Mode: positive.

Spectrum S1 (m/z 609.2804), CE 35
174.094,35 | 195.073,180 | 236.112,70 C9H18NO6+ | 365.213,137 C24H29O3+ | 366.319,53 | 368.140,108 | 395.270,121 | 397.205,1000 | 398.221,225 | 434.230,39 | 436.263,97 C31H34NO+ | 448.215,919 | 449.327,208 | 577.272,234 | 578.275,74 | 592.305,35
Result: Tentatively Reserpine, COC(=O)C1C2CC3c4[nH]c5cc(OC)ccc5c4CCN3CC2CC(OC(=O)c2cc(OC)c(OC)c(OC)c2)C1OC (C33H40N2O9, [M+H]+). RT = 1518 s.
Structure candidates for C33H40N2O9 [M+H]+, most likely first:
Reserpine, COC(=O)C1C2CC3c4[nH]c5cc(OC)ccc5c4CCN3CC2CC(OC(=O)c2cc(OC)c(OC)c(OC)c2)C1OC (56%)
Methoserpidine, COC(=O)C1C2CC3c4[nH]c5ccc(OC)cc5c4CCN3CC2CC(OC(=O)c2cc(OC)c(OC)c(OC)c2)C1OC (20%)
other (24%)

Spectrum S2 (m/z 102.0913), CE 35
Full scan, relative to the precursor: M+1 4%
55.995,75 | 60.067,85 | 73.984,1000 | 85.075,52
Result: Best ion formula, uncertain: C5H12NO+. Much of the strong signal is not assigned to this ion. RT = 1520 s

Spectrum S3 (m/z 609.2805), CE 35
174.170,32 | 195.052,163 C6H11O7+ | 236.170,76 | 365.246,130 | 366.226,58 C20H32NO5+ | 368.185,111 C22H26NO4+ | 395.296,115 | 397.206,1000 | 398.285,216 C29H36N+ | 436.131,129 | 448.217,965 | 449.203,212 | 577.211,217 | 578.274,78 | 592.327,37
Result: Tentatively Reserpine, COC(=O)C1C2CC3c4[nH]c5cc(OC)ccc5c4CCN3CC2CC(OC(=O)c2cc(OC)c(OC)c(OC)c2)C1OC (C33H40N2O9, [M+H]+). RT = 1515 s.
Structure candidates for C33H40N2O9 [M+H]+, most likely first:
Reserpine, COC(=O)C1C2CC3c4[nH]c5cc(OC)ccc5c4CCN3CC2CC(OC(=O)c2cc(OC)c(OC)c(OC)c2)C1OC (62%)
other (38%)

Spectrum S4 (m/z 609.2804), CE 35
174.187,31 | 195.085,175 C7H15O6+ | 236.177,86 | 365.243,138 C20H33N2O4+ | 366.232,44 | 368.235,94 C27H30N+ | 395.230,114 | 397.235,1000 | 398.238,207 | 434.210,31 | 436.124,140 | 448.237,927 | 449.214,216 | 577.295,223 | 578.248,76 | 592.243,37
Result: Tentatively Reserpine, COC(=O)C1C2CC3c4[nH]c5cc(OC)ccc5c4CCN3CC2CC(OC(=O)c2cc(OC)c(OC)c(OC)c2)C1OC (C33H40N2O9, [M+H]+). This scan alone may not settle the call. RT = 1522 s.
Structure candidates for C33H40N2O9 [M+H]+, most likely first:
Reserpine, COC(=O)C1C2CC3c4[nH]c5cc(OC)ccc5c4CCN3CC2CC(OC(=O)c2cc(OC)c(OC)c(OC)c2)C1OC (51%)
Methoserpidine, COC(=O)C1C2CC3c4[nH]c5ccc(OC)cc5c4CCN3CC2CC(OC(=O)c2cc(OC)c(OC)c(OC)c2)C1OC (18%)
COC(=O)C1=C(OC)C(OC(=O)c2cc(OC)c(OC)c(OC)c2)CC2CN3CCC4c5ccc(OC)cc5NC4C3CC12 (3%)
other (28%)

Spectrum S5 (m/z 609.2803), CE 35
195.138,165 C12H19O2+ | 236.121,91 | 336.146,34 | 365.151,138 C21H21N2O4+ | 366.280,44 C25H36NO+ | 368.150,122 C21H22NO5+ | 395.250,97 C28H31N2+ | 397.208,1000 | 398.248,223 C28H32NO+ | 434.186,30 | 436.152,128 | 448.187,954 | 449.248,216 | 577.295,224 | 578.303,76 | 591.369,32
Result: Tentatively Reserpine, COC(=O)C1C2CC3c4[nH]c5cc(OC)ccc5c4CCN3CC2CC(OC(=O)c2cc(OC)c(OC)c(OC)c2)C1OC (C33H40N2O9, [M+H]+). RT = 1520 s.
Structure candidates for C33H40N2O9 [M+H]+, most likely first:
Reserpine, COC(=O)C1C2CC3c4[nH]c5cc(OC)ccc5c4CCN3CC2CC(OC(=O)c2cc(OC)c(OC)c(OC)c2)C1OC (56%)
Methoserpidine, COC(=O)C1C2CC3c4[nH]c5ccc(OC)cc5c4CCN3CC2CC(OC(=O)c2cc(OC)c(OC)c(OC)c2)C1OC (20%)
COc1ccc2c3c([nH]c2c1)C1CC2C(CC(OC(=O)c4cc(OC)c(OC)c(OC)c4)C(OC)C2OC(C)=O)CN1CC3 (3%)
other (21%)

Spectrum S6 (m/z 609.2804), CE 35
195.107,171 | 224.238,31 | 236.106,75 C16H14NO+ | 365.193,124 | 366.322,50 | 368.166,109 C25H22NO2+ | 395.236,108 | 397.204,1000 | 398.232,239 C24H32NO4+ | 436.147,119 | 448.276,973 | 449.374,195 | 577.255,268 C32H37N2O8+ loss of CH4O | 578.346,83 | 592.275,32
Result: Tentatively Reserpine, COC(=O)C1C2CC3c4[nH]c5cc(OC)ccc5c4CCN3CC2CC(OC(=O)c2cc(OC)c(OC)c(OC)c2)C1OC (C33H40N2O9, [M+H]+). RT = 1523 s.
Structure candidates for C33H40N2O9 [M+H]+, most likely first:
Reserpine, COC(=O)C1C2CC3c4[nH]c5cc(OC)ccc5c4CCN3CC2CC(OC(=O)c2cc(OC)c(OC)c(OC)c2)C1OC (56%)
Methoserpidine, COC(=O)C1C2CC3c4[nH]c5ccc(OC)cc5c4CCN3CC2CC(OC(=O)c2cc(OC)c(OC)c(OC)c2)C1OC (13%)
other (31%)

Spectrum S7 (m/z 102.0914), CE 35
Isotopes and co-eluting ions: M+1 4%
55.963,94 | 60.080,95 C3H10N+ loss of C2H2O | 74.074,1000 | 85.070,41 | 85.911,41
Result: Best ion formula, uncertain: C5H12NO+. This scan alone may not settle the call. RT = 1524 s

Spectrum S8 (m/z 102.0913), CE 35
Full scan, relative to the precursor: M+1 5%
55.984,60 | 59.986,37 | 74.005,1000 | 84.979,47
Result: Best ion formula, uncertain: C5H12NO+. Much of the strong signal is not assigned to this ion. RT = 1514 s

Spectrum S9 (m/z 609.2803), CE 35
195.069,183 | 236.166,80 C14H22NO2+ | 365.193,153 | 366.176,44 C15H28NO9+ | 368.265,127 | 395.240,114 | 396.679,97 | 397.287,873 | 398.221,229 | 434.268,39 | 436.128,132 | 448.199,1000 | 449.236,212 | 577.263,243 | 578.269,76 | 592.261,30
Result: Tentatively Reserpine, COC(=O)C1C2CC3c4[nH]c5cc(OC)ccc5c4CCN3CC2CC(OC(=O)c2cc(OC)c(OC)c(OC)c2)C1OC (C33H40N2O9, [M+H]+). RT = 1514 s.
Structure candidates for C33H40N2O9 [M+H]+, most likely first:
Reserpine, COC(=O)C1C2CC3c4[nH]c5cc(OC)ccc5c4CCN3CC2CC(OC(=O)c2cc(OC)c(OC)c(OC)c2)C1OC (56%)
Methoserpidine, COC(=O)C1C2CC3c4[nH]c5ccc(OC)cc5c4CCN3CC2CC(OC(=O)c2cc(OC)c(OC)c(OC)c2)C1OC (26%)
other (18%)

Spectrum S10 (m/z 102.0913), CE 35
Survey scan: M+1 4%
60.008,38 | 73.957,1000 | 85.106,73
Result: Best ion formula, uncertain: C5H12NO+. Much of the strong signal is not assigned to this ion. RT = 1513 s

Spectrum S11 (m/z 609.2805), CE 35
174.197,34 | 195.054,180 C12H7N2O+ | 236.113,82 C9H18NO6+ | 365.250,134 | 366.181,45 | 368.198,89 | 395.264,86 | 397.218,1000 | 398.229,238 | 436.117,147 | 448.179,951 C26H26NO6+ | 449.227,211 | 577.240,229 | 578.279,71 | 592.262,32
Result: Best ion formula, uncertain: C33H41N2O9+. RT = 1525 s

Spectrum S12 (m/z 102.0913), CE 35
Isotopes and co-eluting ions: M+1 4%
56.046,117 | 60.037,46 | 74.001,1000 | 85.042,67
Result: Best ion formula, uncertain: C5H12NO+. This scan alone may not settle the call. Much of the strong signal is not assigned to this ion. RT = 1519 s

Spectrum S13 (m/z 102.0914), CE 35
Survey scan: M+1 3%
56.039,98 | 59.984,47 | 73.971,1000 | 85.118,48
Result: Best ion formula, uncertain: C5H12NO+. This scan alone may not settle the call. Much of the strong signal is not assigned to this ion. RT = 1516 s

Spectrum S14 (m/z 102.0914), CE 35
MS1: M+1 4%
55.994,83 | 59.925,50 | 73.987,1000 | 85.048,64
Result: Best ion formula, uncertain: C5H12NO+. This scan alone may not settle the call. Much of the strong signal is not assigned to this ion. RT = 1522 s

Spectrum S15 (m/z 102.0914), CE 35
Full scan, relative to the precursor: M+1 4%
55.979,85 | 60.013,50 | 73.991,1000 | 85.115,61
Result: Best ion formula, uncertain: C5H12NO+. Much of the strong signal is not assigned to this ion. RT = 1517 s

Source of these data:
Source given for the study: Cucurbita maxima
Acquired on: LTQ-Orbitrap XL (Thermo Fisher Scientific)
This injection: tissue: fruit; organism: Cucurbita maxima; isolate: KDRI2022_SE67_CM0001; treatment: raw
Dataset: LC-MS analysis of boiled squash
